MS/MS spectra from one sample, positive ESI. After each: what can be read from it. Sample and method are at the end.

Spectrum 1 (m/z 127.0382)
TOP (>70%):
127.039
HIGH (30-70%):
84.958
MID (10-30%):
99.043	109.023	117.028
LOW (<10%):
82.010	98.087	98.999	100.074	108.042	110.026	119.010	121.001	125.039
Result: Ion formula C6H7O3+; adduct and structure open. A better scan would help confirm this. RT 0.3 min.

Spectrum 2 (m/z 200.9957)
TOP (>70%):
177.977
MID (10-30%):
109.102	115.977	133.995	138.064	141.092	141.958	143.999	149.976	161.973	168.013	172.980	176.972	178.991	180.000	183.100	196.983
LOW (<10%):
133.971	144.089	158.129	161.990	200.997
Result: Not annotated. RT 0.8 min.

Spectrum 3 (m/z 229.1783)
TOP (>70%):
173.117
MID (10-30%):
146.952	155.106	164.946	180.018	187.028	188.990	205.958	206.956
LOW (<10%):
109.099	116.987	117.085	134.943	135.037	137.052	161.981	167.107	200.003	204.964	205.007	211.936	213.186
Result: Neutral losses: C4H8 to 173.117. Candidate ion formulas, none certain: C13H25O3+, score 0.12. RT 1.0 min.

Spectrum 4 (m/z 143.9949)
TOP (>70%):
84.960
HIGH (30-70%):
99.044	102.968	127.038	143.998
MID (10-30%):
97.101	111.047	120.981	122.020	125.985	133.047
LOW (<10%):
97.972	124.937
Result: Neutral losses: H2O to 125.985. RT 1.0 min.

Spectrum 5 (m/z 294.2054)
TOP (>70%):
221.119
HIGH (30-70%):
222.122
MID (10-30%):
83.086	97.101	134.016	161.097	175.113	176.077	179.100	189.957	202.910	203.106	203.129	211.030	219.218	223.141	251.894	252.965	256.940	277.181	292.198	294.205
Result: Likely formula C17H27NO3 ([M+H]+, ion C17H28NO3+). RT 1.0 min.

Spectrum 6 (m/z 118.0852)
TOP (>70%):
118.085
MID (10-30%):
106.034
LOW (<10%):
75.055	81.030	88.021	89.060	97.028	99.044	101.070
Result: Fragments with one fitting formula: 89.060 C4H9O2+, 75.055 C2H7N2O+. RT 1.2 min.

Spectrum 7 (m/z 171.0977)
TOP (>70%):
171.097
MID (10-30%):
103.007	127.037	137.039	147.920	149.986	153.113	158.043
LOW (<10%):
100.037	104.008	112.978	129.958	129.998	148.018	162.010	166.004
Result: Ion formula probably C7H16NaO3+. Another ion of the same compound would help confirm this. RT 1.6 min.

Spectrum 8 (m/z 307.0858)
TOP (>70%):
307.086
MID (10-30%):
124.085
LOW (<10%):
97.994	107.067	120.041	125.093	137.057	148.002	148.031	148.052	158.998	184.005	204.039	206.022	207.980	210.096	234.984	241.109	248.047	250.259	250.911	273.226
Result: Likely formula C13H14N4O3S ([M+H]+, ion C13H15N4O3S+). (p = 0.77). RT 1.8 min.
Ranked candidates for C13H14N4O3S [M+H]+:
  16% Cc1cc(C)nc(NS(=O)(=O)c2ccc(NC=O)cc2)n1
  8% formylsulfamethin, Cc1cc(NS(=O)(=O)c2ccc(NC=O)cc2)nc(C)n1
  6% C=Nc1ccc(S(=O)(=O)Nc2nc(C)cc(C)n2)cc1O (in silico)
  3% C=Nc1ccc(S(=O)(=O)Nc2nc(C)cc(C)n2)c(O)c1 (in silico)
  67% something else
Peak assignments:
  148.052 C4H10N3OS+
  184.005 C7H6NO3S+
  204.039 C9H6N3O3+
  241.109 C13H13N4O+ (loss of H2O2S)
  248.047 C11H10N3O2S+ (loss of C2H5NO)
  307.086 precursor

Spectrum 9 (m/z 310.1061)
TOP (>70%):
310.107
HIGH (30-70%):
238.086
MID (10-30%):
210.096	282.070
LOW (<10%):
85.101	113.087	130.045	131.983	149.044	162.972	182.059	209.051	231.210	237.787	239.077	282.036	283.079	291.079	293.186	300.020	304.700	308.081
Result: Likely formula C18H15NO4 ([M+H]+, ion C18H16NO4+). A better scan would help confirm this. (p = 0.75). RT 1.8 min.
Ranked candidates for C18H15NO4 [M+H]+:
  15% CCOC(=O)c1cnc2c(ccc3cc4c(cc32)OCCO4)c1
  10% ethyl 4-(1,3-dioxo-4H-isoquinolin-2-yl)benzoate, CCOC(=O)c1ccc(N2C(=O)Cc3ccccc3C2=O)cc1
  75% something else
Peak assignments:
  182.059 C12H8NO+
  238.086 C15H12NO2+ (loss of C3H4O2)
  310.107 precursor

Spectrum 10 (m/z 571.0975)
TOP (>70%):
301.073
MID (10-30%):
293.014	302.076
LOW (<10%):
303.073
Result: Candidate ion formulas, none certain: C16H27O22+, score 0.16. RT 1.9 min.

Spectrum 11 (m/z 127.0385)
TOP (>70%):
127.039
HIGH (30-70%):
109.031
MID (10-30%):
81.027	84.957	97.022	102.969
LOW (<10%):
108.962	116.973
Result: Ion formula probably C6H7O3+. A better scan would help confirm this. RT 1.9 min.

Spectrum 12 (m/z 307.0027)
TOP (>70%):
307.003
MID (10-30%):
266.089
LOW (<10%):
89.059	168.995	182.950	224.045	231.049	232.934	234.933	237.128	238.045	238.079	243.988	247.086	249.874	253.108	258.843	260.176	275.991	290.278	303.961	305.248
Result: Ion formula C10H9ClN4NaO2S+; adduct and structure open. Another ion of the same compound would help confirm this. RT 2.2 min.

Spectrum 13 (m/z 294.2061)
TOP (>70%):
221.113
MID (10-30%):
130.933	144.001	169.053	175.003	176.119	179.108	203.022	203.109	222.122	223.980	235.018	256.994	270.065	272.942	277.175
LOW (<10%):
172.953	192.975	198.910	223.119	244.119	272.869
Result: Ion formula probably C17H28NO3+. Some main peaks are unassigned, so the spectrum may be mixed. RT 2.3 min.

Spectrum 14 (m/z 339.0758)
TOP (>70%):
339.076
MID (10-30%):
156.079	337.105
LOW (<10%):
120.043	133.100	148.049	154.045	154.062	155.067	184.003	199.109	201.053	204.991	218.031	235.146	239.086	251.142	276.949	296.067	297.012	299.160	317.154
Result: Ion formula probably C13H15N4O5S+. A better scan would help confirm this. RT 3.1 min.

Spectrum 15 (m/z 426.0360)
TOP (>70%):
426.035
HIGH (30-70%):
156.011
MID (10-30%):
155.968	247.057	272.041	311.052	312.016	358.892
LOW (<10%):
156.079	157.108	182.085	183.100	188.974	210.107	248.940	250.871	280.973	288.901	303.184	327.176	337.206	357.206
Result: Candidate ion formulas, none certain: C12H17N3O10PS+, score 0.18. RT 3.3 min.

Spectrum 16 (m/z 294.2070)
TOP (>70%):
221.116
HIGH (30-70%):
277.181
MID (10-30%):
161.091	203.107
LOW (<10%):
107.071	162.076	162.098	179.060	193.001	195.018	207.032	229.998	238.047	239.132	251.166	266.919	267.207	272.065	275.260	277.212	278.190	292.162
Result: Ion formula probably C17H28NO3+. (p = 0.85). RT 3.4 min.
Peak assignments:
  107.071 C4H11O3+
  221.116 C13H17O3+ (loss of C4H11N)
  277.181 C17H25O3+ (loss of NH3)

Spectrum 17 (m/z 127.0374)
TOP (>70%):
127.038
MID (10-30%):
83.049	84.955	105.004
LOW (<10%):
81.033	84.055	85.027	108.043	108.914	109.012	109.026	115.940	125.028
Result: Neutral losses: H2O to 109.026, C2H2O to 85.027. RT 3.6 min.

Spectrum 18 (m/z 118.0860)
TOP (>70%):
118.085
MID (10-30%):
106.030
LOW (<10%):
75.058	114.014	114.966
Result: Ion formula probably C5H12NO2+. RT 3.6 min.

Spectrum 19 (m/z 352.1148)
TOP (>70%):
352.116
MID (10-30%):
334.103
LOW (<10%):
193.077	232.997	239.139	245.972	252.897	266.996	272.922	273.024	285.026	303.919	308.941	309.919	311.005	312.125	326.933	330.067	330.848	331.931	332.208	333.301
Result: Ion formula C18H19NNaO5+; adduct and structure open. Another ion of the same compound would help confirm this. RT 4.1 min.

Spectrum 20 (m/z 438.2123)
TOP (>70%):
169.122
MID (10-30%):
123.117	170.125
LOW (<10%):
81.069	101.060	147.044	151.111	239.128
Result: Likely formula C22H28O8 ([M+NH4]+, ion C22H32NO8+). (p = 0.86). RT 4.4 min.
Peak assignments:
  81.069 C6H9+
  101.060 C5H9O2+
  123.117 C9H15+
  169.122 C10H17O2+

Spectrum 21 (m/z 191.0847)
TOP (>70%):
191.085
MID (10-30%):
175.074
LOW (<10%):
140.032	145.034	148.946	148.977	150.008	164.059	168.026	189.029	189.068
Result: Ion formula probably C15H11+. Possibly formed in the source. RT 4.4 min.

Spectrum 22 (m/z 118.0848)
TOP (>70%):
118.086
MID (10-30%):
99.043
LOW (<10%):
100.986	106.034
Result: Ion formula probably C5H12NO2+. A better scan would help confirm this. RT 4.6 min.

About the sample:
Sample origin: Homo sapiens
Mass spectrometer: maXis
Run details: method: Bruker maXis Impact II, C18 reversed-phase LC-MS/MS; clinical group: cystic fibrosis; material: sputum; extract: ethyl acetate and methanol
Study: Longitudinal CF Sputum Samples
Repository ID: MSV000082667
